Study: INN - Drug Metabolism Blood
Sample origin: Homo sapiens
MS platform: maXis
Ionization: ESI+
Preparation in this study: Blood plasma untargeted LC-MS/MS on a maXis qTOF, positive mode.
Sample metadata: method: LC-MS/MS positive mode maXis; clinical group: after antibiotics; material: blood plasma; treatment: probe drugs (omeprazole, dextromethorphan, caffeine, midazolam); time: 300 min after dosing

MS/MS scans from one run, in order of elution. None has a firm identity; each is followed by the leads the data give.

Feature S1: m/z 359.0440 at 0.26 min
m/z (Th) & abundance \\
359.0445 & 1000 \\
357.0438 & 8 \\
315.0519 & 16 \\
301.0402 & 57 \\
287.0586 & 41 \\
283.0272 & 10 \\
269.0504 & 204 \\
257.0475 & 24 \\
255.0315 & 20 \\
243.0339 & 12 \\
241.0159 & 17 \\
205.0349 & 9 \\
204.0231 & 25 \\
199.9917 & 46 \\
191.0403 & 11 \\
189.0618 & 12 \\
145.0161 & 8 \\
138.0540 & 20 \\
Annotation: Tentative formulas, best first: C15H11N4O5S+ (97% of fragment height). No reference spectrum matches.

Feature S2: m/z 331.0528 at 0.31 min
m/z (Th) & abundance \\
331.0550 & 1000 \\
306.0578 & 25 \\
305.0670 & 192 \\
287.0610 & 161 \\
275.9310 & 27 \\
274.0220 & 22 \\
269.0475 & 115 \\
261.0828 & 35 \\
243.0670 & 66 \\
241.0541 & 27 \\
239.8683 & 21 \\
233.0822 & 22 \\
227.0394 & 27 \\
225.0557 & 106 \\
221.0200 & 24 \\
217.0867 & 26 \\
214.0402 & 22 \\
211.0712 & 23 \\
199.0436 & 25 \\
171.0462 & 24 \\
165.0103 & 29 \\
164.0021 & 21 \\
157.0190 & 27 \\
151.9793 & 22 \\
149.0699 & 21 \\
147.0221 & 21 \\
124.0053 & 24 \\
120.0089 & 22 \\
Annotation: Ion formula probably C10H16KN2O8+. This ion alone may not settle the call.

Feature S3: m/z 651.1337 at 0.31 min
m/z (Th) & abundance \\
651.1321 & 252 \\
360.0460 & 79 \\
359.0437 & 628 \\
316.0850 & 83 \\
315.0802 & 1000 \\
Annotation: Tentative formulas, best first: C32H27O15+ (100% of fragment height); C30H28NaO15+ (100% of fragment height). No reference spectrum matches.

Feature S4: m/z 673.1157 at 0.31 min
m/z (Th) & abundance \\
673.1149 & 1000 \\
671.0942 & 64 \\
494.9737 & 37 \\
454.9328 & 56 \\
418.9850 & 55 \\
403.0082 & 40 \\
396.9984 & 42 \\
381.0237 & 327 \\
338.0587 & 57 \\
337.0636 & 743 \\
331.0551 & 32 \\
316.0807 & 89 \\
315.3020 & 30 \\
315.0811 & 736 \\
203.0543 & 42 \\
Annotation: The ion at 337.0636 would be the monomer if this is a proton-bound dimer. Tentative formulas, best first: C27H30O18P+ (94% of fragment height). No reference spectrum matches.

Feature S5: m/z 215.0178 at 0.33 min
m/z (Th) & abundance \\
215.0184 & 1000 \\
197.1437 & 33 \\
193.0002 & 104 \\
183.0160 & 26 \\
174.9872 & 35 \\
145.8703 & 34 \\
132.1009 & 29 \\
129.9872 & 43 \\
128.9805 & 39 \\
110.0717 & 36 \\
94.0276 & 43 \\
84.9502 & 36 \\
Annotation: Ion formula probably C6H8NaO7+. A better scan would help confirm this.

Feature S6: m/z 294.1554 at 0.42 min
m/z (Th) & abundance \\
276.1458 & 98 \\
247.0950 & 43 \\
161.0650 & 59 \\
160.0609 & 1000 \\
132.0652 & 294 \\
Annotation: C12H24NO7+; most likely C12H23NO7 as [M+H]+. No structure assigned. Likely class: Carboxylic acids and derivatives. Confidence 0.77.
Peak formulas, by exact mass: 276.1458 = C12H22NO6+ loss of H2O; 160.0609 = C6H10NO4+; 132.0652 = C5H10NO3+

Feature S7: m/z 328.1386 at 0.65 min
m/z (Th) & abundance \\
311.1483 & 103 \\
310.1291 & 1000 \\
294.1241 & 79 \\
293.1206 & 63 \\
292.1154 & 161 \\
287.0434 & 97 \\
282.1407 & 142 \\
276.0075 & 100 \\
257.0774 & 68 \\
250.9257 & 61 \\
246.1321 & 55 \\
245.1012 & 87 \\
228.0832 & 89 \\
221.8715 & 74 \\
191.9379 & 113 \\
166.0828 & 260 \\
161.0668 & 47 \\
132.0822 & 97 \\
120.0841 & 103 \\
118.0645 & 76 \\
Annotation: Ion formula probably C15H22NO7+. Confidence 0.74.
Peak formulas, by exact mass: 310.1291 = C15H20NO6+ loss of H2O; 292.1154 = C15H18NO5+ loss of 2 H2O; 246.1321 = C11H20NO5+ loss of C4H2O2; 245.1012 = C11H17O6+ loss of C4H5NO; 132.0822 = C9H10N+; 118.0645 = C8H8N+

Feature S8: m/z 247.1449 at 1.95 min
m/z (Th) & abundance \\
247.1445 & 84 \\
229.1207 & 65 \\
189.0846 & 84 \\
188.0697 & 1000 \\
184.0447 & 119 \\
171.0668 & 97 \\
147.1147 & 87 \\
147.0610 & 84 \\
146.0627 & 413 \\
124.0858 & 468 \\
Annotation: The ion is C14H19N2O2+. Likely class: Carboxylic acids and derivatives. A better scan would help confirm this. Confidence 0.98.
Peak formulas, by exact mass: 247.1445 = C14H19N2O2+ (precursor); 188.0697 = C11H10NO2+ loss of C3H9N; 147.1147 = C6H15N2O2+

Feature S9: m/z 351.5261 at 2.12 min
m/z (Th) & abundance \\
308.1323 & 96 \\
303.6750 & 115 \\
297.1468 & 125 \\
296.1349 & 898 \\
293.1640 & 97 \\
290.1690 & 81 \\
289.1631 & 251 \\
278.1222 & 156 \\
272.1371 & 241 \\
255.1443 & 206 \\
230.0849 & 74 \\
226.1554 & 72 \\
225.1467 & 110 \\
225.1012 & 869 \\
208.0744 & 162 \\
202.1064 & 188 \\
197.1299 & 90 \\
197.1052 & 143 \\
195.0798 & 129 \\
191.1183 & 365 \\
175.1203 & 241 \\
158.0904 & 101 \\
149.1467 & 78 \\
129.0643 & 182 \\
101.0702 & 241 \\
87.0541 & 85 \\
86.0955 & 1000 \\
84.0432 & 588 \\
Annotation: Fragments with one fitting formula: 101.0702 C4H9N2O+, 87.0541 C3H7N2O+, 86.0955 C5H12N+. No formula scored well. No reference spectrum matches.

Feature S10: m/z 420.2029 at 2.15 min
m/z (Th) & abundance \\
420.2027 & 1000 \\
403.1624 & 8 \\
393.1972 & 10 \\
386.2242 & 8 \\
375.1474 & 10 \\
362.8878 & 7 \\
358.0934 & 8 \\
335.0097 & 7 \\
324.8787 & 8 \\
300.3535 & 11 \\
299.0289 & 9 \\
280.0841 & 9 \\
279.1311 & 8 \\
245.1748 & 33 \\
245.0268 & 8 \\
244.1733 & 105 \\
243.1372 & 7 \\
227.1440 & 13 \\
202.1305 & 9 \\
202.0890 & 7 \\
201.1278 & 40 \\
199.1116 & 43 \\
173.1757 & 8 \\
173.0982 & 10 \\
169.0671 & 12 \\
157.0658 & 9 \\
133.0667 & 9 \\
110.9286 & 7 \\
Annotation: Ion formula probably C22H30NO7+.

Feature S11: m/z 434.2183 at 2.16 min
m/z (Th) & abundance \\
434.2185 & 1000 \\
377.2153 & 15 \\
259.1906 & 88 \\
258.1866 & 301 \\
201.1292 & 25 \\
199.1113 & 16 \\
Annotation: [M+H]+ of C23H31NO7; a weak lead is dextrorphan O-glucuronide, CN1CCC23CCCCC2C1Cc1ccc(OC2OC(C(=O)O)C(O)C(O)C2O)cc13 or something close to it. Likely class: Morphinans. Confidence 0.67.
Peak formulas, by exact mass: 434.2185 = C23H32NO7+ (precursor); 258.1866 = C17H24NO+; 201.1292 = C14H17O+; 199.1113 = C14H15O+
Candidates for C23H31NO7 [M+H]+, with the chance of each: dextrorphan O-glucuronide, CN1CCC23CCCCC2C1Cc1ccc(OC2OC(C(=O)O)C(O)C(O)C2O)cc13: 0.67; C[N+]1(C2OC(C(=O)[O-])C(O)C(O)C2O)CCC23CCCCC2C1Cc1ccc(O)cc13 (in silico): 0.03; none of these: 0.30

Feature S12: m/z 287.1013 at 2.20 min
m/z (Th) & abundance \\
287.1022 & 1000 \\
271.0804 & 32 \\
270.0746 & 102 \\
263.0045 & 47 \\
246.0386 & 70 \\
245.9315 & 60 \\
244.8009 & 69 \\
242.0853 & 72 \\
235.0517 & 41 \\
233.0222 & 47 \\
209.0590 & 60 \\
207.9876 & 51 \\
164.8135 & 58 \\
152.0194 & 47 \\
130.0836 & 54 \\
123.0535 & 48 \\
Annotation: The ion is C13H16N2NaO4+. A better scan would help confirm this.

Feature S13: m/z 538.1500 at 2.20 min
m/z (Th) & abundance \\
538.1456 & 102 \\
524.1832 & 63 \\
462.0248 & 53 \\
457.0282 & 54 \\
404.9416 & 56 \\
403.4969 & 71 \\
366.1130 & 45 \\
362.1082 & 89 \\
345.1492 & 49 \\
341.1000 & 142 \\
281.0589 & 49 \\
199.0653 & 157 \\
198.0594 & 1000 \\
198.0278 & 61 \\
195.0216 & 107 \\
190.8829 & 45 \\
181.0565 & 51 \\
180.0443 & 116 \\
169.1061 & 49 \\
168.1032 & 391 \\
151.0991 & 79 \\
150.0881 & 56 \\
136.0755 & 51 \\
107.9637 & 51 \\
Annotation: Ion formula probably C23H28N3O10S+. Confidence 0.58.
Peak formulas, by exact mass: 538.1456 = C23H28N3O10S+ (precursor); 168.1032 = C9H14NO2+; 150.0881 = C4H12N3O3+; 136.0755 = C8H10NO+

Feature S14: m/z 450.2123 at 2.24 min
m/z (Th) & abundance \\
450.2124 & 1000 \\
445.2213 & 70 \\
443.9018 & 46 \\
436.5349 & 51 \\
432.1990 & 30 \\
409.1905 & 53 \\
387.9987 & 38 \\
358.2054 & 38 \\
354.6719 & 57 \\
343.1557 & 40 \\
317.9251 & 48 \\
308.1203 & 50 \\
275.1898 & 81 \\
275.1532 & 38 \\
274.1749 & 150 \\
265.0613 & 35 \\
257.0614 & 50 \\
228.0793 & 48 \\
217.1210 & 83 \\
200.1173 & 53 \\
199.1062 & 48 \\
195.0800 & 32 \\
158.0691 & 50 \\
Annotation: C23H32NO8+; most likely C23H31NO8 as [M+H]+. No structure assigned. A better scan would help confirm this. Confidence 0.77.
Peak formulas, by exact mass: 450.2124 = C23H32NO8+ (precursor); 432.1990 = C23H30NO7+ loss of H2O; 409.1905 = C21H29O8+ loss of C2H3N; 358.2054 = C21H28NO4+ loss of C2H4O4; 343.1557 = C20H23O5+; 228.0793 = C17H10N+; 217.1210 = C14H17O2+; 195.0800 = C14H11O+
Candidates for C23H31NO8 [M+H]+, with the chance of each: C[N+]1([O-])CCC23CCCCC2C1Cc1ccc(OC2OC(C(=O)O)C(O)C(O)C2O)cc13 (in silico): 0.08; CN1CCC23CCCCC2C1C(O)c1ccc(OC2OC(C(=O)O)C(O)C(O)C2O)cc13: 0.08; none of these: 0.84

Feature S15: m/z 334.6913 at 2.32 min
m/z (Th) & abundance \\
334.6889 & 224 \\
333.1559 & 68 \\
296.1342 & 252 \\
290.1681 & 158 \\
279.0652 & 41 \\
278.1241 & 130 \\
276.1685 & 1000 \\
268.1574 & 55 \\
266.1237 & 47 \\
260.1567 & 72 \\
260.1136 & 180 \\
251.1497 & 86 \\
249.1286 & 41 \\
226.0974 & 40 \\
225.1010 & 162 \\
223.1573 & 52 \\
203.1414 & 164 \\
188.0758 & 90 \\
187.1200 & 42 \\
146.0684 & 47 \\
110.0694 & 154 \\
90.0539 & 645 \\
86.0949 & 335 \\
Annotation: Fragments with one fitting formula: 90.0539 C3H8NO2+, 86.0949 C5H12N+. No formula scored well. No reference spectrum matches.

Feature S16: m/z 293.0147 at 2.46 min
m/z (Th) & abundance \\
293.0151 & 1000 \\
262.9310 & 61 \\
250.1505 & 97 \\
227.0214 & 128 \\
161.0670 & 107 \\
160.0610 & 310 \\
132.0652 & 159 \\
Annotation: Likely sulfamethizole, Cc1nnc(NS(=O)(=O)c2ccc(N)cc2)s1 (C9H10N4O2S2, [M+Na]+). Likely class: Benzene and substituted derivatives. This ion alone may not settle the call. Confidence 0.87.

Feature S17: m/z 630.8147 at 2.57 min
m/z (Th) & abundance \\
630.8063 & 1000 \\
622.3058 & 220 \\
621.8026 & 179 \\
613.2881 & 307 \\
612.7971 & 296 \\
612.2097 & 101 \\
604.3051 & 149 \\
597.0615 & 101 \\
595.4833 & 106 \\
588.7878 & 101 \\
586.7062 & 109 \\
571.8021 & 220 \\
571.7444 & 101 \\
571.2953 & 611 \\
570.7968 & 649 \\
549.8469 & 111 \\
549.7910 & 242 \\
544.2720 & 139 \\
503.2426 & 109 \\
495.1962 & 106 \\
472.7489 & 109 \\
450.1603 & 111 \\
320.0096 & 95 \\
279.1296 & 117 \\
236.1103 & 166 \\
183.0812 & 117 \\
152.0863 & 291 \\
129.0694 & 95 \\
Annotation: Precursor loses C3H9N to 571.7444, C2H4O2 to 570.7968. No formula scored well. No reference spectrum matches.

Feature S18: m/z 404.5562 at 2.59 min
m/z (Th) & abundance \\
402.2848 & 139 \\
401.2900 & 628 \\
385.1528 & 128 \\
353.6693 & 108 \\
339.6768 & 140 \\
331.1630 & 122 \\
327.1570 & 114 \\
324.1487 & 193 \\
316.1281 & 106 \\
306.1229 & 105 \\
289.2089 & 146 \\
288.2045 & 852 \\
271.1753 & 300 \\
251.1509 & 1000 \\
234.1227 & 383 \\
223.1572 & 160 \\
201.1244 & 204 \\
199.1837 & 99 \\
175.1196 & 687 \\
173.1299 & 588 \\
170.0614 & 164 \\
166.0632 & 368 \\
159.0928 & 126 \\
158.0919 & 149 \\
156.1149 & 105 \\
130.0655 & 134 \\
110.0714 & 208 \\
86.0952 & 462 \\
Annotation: Fragments with one fitting formula: 86.0952 C5H12N+. No formula scored well. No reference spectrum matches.

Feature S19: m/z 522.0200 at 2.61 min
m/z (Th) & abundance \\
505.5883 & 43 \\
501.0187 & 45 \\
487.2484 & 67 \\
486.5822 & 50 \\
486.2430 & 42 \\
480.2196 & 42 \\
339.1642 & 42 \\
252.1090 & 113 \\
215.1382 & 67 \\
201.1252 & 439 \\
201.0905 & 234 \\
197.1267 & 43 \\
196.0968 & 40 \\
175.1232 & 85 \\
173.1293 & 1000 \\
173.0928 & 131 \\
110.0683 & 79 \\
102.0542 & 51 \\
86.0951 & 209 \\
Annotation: Fragments with one fitting formula: 102.0542 C4H8NO2+, 86.0951 C5H12N+. No formula scored well. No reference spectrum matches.
